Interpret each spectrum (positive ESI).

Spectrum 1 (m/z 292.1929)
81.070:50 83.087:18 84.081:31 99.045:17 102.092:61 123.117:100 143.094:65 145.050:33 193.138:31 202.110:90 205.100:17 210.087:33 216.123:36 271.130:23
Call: Low-mass fragments fit 102.092 C5H12NO+, 84.081 C5H10N+, 81.070 C6H9+. Commonly read as 84.081 (lysine or pipecolate immonium), though other structures fit. Eluted at 156 s.

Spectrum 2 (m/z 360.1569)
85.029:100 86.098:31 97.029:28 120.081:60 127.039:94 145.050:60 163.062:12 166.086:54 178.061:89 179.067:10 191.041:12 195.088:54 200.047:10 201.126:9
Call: Low-mass fragments fit 120.081 C8H10N+, 97.029 C5H5O2+, 85.029 C4H5O2+. Commonly read as 120.081 (phenylalanine immonium), though other structures fit. Eluted at 35 s.

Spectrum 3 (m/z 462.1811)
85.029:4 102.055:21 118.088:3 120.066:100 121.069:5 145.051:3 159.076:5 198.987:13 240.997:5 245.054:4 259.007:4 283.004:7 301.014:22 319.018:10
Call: Low-mass fragments fit 159.076 C6H11N2O3+, 120.066 C4H10NO3+, 102.055 C4H8NO2+. Eluted at 24 s.

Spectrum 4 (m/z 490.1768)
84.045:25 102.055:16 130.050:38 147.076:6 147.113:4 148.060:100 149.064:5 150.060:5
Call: Probably not a sample metabolite as such: magnesium adduct ion, MgC17H30N4O11+. Eluted at 24 s.

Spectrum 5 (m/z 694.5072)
81.070:17[C6H9+] 83.086:5[C6H11+] 89.060:36[C4H9O2+] 95.086:17[C7H11+] 103.076:33[C5H11O2+] 109.102:9[C8H13+] 123.117:4[C9H15+] 133.086:20 147.103:8 155.070:11 177.112:6[C8H17O4+] 297.045:8[C9H13O11+] 307.263:100[C20H35O2+] 308.266:26
Call: Ion C36H72NO11+, likely [M+NH4]+ of C36H68O11; structure open. Likely class: Fatty Acyls. Eluted at 464 s.
Structure candidates for C36H68O11 [M+NH4]+, most likely first: 22% CCCCCC=CCC=CCCCCCCCC(=O)OCCOCCOCCOCCOCCOCCOCCOCCOCCO (in silico); 78% something else

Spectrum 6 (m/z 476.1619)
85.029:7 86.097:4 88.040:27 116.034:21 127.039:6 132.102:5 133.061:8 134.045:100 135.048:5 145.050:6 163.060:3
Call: Low-mass fragments fit 116.034 C4H6NO3+, 88.040 C3H6NO2+, 85.029 C4H5O2+. Eluted at 23 s.

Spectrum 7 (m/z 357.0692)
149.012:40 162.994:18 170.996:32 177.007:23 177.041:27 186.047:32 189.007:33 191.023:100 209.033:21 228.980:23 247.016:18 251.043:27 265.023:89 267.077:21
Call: Reads as metal adduct ion. Eluted at 23 s.

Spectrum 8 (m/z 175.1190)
100.076:7[C5H10NO+ loss of CH5N3O] 113.071:62[C5H9N2O+ loss of CH6N2O] 114.055:12[C5H8NO2+ loss of CH7N3] 114.092:10 115.087:20[C5H11N2O+ loss of CH4N2O] 116.071:55[C5H10NO2+ loss of CH5N3] 128.951:6 130.097:19[C5H12N3O+ loss of CH3NO] 131.002:7 149.012:27 158.092:15[C6H12N3O2+ loss of NH3] 159.076:100 167.023:10 175.119:65[C6H15N4O2+ (precursor)]
Call: The ion is C6H15N4O2+. Eluted at 53 s.

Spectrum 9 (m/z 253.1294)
110.072:100[C5H8N3+] 111.075:6 116.071:11[C5H10NO2+] 138.066:5[C6H8N3O+] 156.077:20[C6H10N3O2+ loss of C5H7NO] 161.029:10 219.113:3 235.119:52[C11H15N4O2+ loss of H2O] 236.121:7 253.130:9[C11H17N4O3+ (precursor)]
Call: Tentatively Histidylproline, NC(Cc1c[nH]cn1)C(=O)N1CCCC1C(=O)O or a related isomer (C11H16N4O3, [M+H]+). Likely class: Carboxylic acids and derivatives. Eluted at 23 s.
Structure candidates for C11H16N4O3 [M+H]+, most likely first: 53% Histidylproline, NC(Cc1c[nH]cn1)C(=O)N1CCCC1C(=O)O; 3% Pro-His, O=C(O)C(Cc1cnc[nH]1)NC(=O)C1CCCN1; 44% something else

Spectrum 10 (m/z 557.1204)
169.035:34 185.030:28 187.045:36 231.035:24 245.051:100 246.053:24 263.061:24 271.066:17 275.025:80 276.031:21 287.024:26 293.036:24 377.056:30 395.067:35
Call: Mass differences fit C6H10O5 to 395.067, C6H12O6 to 377.056. Eluted at 24 s.

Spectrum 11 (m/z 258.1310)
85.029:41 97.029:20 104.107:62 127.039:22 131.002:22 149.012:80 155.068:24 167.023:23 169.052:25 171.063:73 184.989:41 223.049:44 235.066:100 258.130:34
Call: Low-mass fragments fit 104.107 C5H14NO+. Commonly read as 104.107 (choline), though other structures fit. Eluted at 21 s.

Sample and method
Organism or sample type: Homo sapiens
MS platform: Q Exactive
Preparation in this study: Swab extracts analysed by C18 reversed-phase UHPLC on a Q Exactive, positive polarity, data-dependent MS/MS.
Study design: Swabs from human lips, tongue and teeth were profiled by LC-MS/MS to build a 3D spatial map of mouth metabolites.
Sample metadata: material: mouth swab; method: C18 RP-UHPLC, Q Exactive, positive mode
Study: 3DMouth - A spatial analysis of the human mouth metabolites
